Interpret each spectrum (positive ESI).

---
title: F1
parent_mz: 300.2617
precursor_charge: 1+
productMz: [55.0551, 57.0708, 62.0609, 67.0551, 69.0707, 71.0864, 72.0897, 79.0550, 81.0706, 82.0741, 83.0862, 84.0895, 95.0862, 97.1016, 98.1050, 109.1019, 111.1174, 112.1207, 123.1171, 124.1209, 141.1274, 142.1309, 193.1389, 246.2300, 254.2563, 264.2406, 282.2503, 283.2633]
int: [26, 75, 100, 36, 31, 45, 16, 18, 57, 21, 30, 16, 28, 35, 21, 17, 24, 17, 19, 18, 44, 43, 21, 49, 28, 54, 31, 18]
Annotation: Ion formula C18H35O3+; adduct and structure open. What was isolated is the M+1 isotope of that ion. Elutes at 2.8 min.

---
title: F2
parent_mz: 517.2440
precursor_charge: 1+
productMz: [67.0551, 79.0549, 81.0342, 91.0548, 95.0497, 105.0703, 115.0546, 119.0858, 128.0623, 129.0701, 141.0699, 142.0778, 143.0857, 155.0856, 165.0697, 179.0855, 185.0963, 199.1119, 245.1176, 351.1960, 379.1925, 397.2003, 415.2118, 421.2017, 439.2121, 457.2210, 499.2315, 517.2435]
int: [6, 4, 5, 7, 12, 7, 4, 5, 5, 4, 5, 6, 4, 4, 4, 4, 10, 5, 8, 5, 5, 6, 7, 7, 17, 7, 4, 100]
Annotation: Ranked ion formulas (unconfirmed): C28H37O9+ 0.85. If C28H37O9+: fragment formulas: 499.2315 C28H35O8+, 457.2210 C26H33O7+, 439.2121 C26H31O6+, 421.2017 C26H29O5+, 415.2118 C24H31O6+, 397.2003 C24H29O5+, 379.1925 C24H27O4+, 351.1960 C23H27O3+, 245.1176 C15H17O3+, 199.1119 C14H15O+, 185.0963 C13H13O+, 179.0855 C14H11+, 165.0697 C13H9+, 155.0856 C12H11+, 143.0857 C11H11+, 141.0699 C11H9+, 129.0701 C10H9+, 119.0858 C9H11+, 115.0546 C9H7+, 105.0703 C8H9+, 95.0497 C6H7O+, 91.0548 C7H7+, 81.0342 C5H5O+, 79.0549 C6H7+, 67.0551 C5H7+. Elutes at 2.9 min.

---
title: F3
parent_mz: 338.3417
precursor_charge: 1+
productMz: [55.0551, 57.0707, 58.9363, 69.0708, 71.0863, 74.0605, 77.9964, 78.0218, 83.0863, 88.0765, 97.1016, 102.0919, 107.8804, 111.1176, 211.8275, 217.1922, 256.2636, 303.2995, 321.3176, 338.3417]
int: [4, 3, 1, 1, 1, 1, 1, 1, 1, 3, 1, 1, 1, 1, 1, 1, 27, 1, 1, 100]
annotation: ["C4H7+", "C4H9+", null, "C5H9+", null, null, null, null, "C6H11+", "C4H10NO+", null, null, null, null, null, null, "C16H34NO+ (C6H10 lost)", null, null, "C22H44NO+ precursor"]
Annotation: Likely N-cyclohexylhexadecanamide, CCCCCCCCCCCCCCCC(=O)NC1CCCCC1 or a close isomer (C22H43NO, [M+H]+). Class: Fatty Acyls. This scan alone may not settle the call. Estimated probability 0.70. Elutes at 2.8 min.
Structure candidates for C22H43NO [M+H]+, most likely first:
N-cyclohexylhexadecanamide, CCCCCCCCCCCCCCCC(=O)NC1CCCCC1 (70%)
other (30%)

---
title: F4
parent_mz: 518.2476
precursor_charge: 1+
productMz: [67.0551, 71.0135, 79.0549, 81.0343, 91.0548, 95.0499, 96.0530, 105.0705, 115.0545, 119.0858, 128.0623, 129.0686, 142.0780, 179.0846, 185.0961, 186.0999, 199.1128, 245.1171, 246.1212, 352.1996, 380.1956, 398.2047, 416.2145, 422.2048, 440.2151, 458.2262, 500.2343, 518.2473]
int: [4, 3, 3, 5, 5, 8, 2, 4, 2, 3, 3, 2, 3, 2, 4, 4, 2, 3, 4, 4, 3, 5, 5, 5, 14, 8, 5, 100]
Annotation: Mass differences fit C2H4O2 to 458.2262. Low-mass fragments fit 119.0858 C9H11+, 115.0545 C9H7+, 105.0705 C8H9+, 95.0499 C6H7O+, 91.0548 C7H7+, 81.0343 C5H5O+, 79.0549 C6H7+, 71.0135 C3H3O2+. Elutes at 2.9 min.

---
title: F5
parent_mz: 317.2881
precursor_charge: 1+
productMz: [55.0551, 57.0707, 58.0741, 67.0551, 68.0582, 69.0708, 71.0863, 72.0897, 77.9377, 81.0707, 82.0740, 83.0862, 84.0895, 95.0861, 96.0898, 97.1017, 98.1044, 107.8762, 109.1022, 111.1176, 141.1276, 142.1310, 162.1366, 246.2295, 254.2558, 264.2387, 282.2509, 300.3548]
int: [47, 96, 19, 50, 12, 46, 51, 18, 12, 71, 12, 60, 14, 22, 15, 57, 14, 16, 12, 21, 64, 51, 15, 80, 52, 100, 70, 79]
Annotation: Ion formula C18H38NO3+; adduct and structure open. What was isolated is the M+1 isotope of that ion. Elutes at 2.8 min.

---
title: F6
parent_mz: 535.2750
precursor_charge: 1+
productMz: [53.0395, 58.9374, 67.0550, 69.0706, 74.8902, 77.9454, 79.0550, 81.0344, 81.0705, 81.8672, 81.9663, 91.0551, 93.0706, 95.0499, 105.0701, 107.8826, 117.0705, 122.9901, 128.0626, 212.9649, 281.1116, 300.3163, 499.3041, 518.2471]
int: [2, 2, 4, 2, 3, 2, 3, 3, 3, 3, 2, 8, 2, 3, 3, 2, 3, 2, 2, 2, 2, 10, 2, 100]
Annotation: No confident match or formula. Elutes at 3.0 min.

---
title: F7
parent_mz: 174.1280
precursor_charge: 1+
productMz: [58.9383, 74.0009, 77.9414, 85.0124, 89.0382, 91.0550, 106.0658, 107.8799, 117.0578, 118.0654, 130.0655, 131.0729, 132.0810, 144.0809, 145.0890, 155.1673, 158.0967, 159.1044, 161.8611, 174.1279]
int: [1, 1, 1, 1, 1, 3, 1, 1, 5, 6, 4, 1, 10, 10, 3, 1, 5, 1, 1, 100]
annotation: [null, null, null, null, "C7H5+ (C5H11N lost)", "C7H7+ (C5H9N lost)", "C7H8N+ (C5H8 lost)", null, "C8H7N+•", "C8H8N+ (C4H8 lost)", "C9H8N+ (C3H8 lost)", "C9H9N+•", "C9H10N+ (C3H6 lost)", "C10H10N+ (C2H6 lost)", "C10H11N+•", null, "C11H12N+ (CH4 lost)", null, null, "C12H16N+ precursor"]
Annotation: [M+H]+ of C12H15N, probably 2,2,4-Trimethyl-1,2-dihydroquinoline, CC1=CC(C)(C)Nc2ccccc21. Class: Quinolines and derivatives. Estimated probability 0.84. Elutes at 2.8 min.
Structure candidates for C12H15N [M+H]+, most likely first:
2,2,4-Trimethyl-1,2-dihydroquinoline, CC1=CC(C)(C)Nc2ccccc21 (84%)
other (16%)

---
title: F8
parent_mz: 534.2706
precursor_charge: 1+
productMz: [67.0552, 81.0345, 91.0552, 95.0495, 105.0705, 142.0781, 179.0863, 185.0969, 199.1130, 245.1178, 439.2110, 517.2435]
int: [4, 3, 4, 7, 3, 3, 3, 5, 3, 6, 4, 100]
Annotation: Mass differences fit NH3 to 517.2435. Low-mass fragments fit 95.0495 C6H7O+. Ranked ion formulas (unconfirmed): C20H46N3O9P2+ 0.37. Elutes at 2.9 min.

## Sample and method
Source: Homo sapiens
Mass spectrometer: Thermo Q Exactive HF hybrid Orbitrap
Preparation in this study: Stool polar metabolite extraction at 10 mg/mL; HILIC (SeQuant ZIC-pHILIC) LC-MS/MS on Thermo Q Exactive HF with data-dependent acquisition.
Material: feces
Clinical group: not peanut allergic (tolerant)
Run details: allergic infant: Tolerant 8 yrs; chromatography: HILIC; SeQuant ZIC-pHILIC (150 x 2.1 mm,5um)
Title: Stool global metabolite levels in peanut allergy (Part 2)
